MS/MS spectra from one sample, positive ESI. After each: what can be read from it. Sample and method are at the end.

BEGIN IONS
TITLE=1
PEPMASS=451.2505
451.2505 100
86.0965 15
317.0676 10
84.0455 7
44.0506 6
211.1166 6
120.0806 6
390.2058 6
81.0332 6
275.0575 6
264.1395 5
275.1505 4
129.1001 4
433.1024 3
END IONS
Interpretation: By mass alone: 120.0806 C8H10N+, 86.0965 C5H12N+, 81.0332 C5H5O+. No formula scored well. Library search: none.

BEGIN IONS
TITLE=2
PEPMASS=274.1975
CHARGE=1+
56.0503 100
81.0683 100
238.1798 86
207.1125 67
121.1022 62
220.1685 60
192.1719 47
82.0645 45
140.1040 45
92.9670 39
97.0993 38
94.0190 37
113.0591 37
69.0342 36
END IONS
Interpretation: No formula scored well. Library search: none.

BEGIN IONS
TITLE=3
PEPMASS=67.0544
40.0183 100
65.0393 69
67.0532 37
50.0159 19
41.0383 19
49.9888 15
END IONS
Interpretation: Ion formula probably C5H7+. Possibly formed in the source.

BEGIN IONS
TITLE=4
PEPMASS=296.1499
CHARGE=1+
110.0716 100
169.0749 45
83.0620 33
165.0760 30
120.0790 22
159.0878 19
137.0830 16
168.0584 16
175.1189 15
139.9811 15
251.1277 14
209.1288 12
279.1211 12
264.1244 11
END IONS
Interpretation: Mass differences fit CH4O to 264.1244, CH3NO to 251.1277. No formula scored well. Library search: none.

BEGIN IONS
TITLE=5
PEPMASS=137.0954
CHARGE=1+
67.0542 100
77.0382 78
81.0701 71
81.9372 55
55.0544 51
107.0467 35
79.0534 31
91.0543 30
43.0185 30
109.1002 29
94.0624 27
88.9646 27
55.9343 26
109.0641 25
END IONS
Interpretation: Mass differences fit CO to 109.1002, C2H4 to 109.0641, C2H6O to 91.0543. By mass alone: 91.0543 C7H7+, 81.0701 C6H9+, 77.0382 C6H5+, 67.0542 C5H7+, 55.0544 C4H7+. No formula scored well. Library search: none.

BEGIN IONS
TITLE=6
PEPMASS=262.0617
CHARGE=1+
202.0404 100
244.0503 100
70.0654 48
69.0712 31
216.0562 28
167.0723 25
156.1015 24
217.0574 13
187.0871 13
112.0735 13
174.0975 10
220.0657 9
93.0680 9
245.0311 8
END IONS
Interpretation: Mass differences fit H2O to 244.0503, CH2O2 to 216.0562, C2H4O2 to 202.0404. By mass alone: 70.0654 C4H8N+. No formula scored well. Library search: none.

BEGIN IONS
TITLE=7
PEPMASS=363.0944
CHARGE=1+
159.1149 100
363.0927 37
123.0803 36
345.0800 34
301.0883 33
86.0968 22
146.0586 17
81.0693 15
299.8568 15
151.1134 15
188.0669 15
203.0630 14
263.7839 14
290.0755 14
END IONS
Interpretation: By mass alone: 123.0803 C8H11O+, 81.0693 C6H9+. No formula scored well. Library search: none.

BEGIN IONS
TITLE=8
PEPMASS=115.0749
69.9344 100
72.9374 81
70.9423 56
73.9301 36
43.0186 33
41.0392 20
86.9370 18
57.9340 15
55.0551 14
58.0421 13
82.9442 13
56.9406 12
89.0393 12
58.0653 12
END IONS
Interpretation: By mass alone: 58.0653 C3H8N+. No formula scored well. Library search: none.

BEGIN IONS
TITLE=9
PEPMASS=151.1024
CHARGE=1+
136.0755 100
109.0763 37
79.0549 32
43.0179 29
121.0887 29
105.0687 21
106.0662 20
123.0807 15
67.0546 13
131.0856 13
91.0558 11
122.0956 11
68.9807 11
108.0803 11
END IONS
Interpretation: No formula scored well. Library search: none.

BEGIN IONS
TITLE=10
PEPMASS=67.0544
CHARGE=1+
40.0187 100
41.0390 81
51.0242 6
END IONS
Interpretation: Ion formula probably C5H7+. Possibly formed in the source.

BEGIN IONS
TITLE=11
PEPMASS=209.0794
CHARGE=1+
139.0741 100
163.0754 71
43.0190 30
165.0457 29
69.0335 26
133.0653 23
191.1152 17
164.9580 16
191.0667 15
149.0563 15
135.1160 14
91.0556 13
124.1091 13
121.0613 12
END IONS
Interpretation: By mass alone: 69.0335 C4H5O+. No formula scored well. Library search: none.

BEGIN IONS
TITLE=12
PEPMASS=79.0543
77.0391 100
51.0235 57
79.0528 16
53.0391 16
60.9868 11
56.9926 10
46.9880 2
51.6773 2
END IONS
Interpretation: Ion formula probably C6H7+.

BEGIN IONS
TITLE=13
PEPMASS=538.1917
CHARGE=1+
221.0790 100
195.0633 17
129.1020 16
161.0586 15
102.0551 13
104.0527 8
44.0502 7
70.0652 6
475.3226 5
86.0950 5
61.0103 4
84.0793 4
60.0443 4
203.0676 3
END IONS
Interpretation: By mass alone: 129.1020 C6H13N2O+, 102.0551 C4H8NO2+, 70.0652 C4H8N+. No formula scored well. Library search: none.

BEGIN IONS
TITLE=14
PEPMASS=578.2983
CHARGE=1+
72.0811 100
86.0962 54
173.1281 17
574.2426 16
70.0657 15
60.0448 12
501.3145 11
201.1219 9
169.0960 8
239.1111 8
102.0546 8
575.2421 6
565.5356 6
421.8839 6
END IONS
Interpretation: By mass alone: 173.1281 C8H17N2O2+, 102.0546 C4H8NO2+, 86.0962 C5H12N+, 72.0811 C4H10N+. No formula scored well. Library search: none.

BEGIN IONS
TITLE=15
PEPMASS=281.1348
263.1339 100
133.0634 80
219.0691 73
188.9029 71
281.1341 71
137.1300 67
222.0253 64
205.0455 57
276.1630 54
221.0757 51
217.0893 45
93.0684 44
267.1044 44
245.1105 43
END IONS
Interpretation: No formula scored well. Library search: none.

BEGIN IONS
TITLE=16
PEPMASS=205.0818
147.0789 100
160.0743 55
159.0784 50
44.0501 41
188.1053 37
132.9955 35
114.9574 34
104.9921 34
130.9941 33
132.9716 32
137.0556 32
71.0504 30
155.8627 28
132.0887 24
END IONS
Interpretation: No formula scored well. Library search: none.

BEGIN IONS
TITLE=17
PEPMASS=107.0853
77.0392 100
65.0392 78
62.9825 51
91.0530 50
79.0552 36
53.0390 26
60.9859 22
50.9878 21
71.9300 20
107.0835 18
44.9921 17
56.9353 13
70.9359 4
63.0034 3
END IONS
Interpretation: Ion formula probably C8H11+. This spectrum alone may not be enough to confirm it.

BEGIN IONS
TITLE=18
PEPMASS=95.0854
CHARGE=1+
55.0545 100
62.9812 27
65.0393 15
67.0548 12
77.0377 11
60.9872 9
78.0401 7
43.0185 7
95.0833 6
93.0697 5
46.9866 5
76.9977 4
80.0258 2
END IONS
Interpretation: Ion formula probably C7H11+.
Assigned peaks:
  m/z 55.0545 C4H7+ (C3H4 lost)
  m/z 65.0393 C5H5+ (C2H6 lost)
  m/z 67.0548 C5H7+ (C2H4 lost)

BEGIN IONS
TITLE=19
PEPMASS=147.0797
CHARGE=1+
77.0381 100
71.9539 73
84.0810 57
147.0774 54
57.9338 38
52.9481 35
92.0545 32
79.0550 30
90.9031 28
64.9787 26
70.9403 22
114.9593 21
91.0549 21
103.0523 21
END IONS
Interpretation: By mass alone: 84.0810 C5H10N+, 77.0381 C6H5+. No formula scored well. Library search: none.

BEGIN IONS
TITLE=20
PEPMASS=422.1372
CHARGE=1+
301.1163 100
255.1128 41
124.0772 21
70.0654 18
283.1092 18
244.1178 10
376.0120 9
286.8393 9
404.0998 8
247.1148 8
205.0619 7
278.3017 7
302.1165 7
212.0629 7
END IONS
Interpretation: By mass alone: 70.0654 C4H8N+. No formula scored well. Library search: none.

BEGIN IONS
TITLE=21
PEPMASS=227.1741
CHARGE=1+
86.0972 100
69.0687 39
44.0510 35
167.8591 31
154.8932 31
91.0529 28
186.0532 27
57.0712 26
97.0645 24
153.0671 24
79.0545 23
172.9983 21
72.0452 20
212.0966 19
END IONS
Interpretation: By mass alone: 97.0645 C6H9O+, 79.0545 C6H7+. No formula scored well. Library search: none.

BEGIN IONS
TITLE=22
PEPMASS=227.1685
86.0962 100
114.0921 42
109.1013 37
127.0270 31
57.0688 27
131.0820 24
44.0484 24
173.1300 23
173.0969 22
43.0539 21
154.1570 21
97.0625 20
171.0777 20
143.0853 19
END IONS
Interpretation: No formula scored well. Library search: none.

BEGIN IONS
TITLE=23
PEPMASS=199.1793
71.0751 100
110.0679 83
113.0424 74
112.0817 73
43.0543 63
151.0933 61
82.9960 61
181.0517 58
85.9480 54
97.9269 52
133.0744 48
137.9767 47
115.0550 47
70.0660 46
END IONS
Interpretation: By mass alone: 43.0543 C3H7+. No formula scored well. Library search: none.

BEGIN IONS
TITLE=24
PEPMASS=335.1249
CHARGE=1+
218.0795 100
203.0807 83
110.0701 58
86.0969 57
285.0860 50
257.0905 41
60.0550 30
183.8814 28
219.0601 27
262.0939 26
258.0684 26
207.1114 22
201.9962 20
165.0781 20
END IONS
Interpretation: No formula scored well. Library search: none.

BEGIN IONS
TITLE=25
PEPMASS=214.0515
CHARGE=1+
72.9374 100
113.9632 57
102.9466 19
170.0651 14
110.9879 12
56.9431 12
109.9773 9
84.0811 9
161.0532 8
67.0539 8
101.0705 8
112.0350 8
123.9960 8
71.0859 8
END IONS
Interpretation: By mass alone: 67.0539 C5H7+. No formula scored well. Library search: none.

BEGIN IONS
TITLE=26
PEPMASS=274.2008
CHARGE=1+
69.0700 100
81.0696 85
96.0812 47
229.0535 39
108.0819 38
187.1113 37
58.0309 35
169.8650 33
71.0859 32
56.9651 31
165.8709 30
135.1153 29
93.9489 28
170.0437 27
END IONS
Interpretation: Ion formula probably C14H28NO4+. Some main peaks are unassigned, so the spectrum may be mixed.

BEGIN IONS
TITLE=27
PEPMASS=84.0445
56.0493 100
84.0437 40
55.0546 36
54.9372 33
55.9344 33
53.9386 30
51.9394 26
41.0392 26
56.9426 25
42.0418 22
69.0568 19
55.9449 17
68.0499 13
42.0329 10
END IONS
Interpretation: Ion formula probably C4H6NO+. This spectrum alone may not be enough to confirm it. Some main peaks are unassigned, so the spectrum may be mixed.

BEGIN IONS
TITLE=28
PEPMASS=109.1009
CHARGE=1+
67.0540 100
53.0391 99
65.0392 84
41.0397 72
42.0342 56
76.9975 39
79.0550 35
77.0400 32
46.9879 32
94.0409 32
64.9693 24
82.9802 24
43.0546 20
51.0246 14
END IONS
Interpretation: Ion formula probably C8H13+. This spectrum alone may not be enough to confirm it.
Assigned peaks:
  m/z 43.0546 C3H7+ (C5H6 lost)
  m/z 53.0391 C4H5+ (C4H8 lost)
  m/z 65.0392 C5H5+ (C3H8 lost)
  m/z 67.0540 C5H7+ (C3H6 lost)
  m/z 79.0550 C6H7+ (C2H6 lost)

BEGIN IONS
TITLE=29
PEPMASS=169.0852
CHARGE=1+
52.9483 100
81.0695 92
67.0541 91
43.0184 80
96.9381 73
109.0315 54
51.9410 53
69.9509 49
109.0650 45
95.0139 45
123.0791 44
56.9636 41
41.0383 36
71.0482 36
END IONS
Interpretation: Mass differences fit CH2O2 to 123.0791, C2H4O2 to 109.0650. By mass alone: 109.0650 C7H9O+, 81.0695 C6H9+, 67.0541 C5H7+, 41.0383 C3H5+. No formula scored well. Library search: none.

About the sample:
Organism: Homo sapiens
Acquired on: 6545 Q-TOF LC/MS
Title: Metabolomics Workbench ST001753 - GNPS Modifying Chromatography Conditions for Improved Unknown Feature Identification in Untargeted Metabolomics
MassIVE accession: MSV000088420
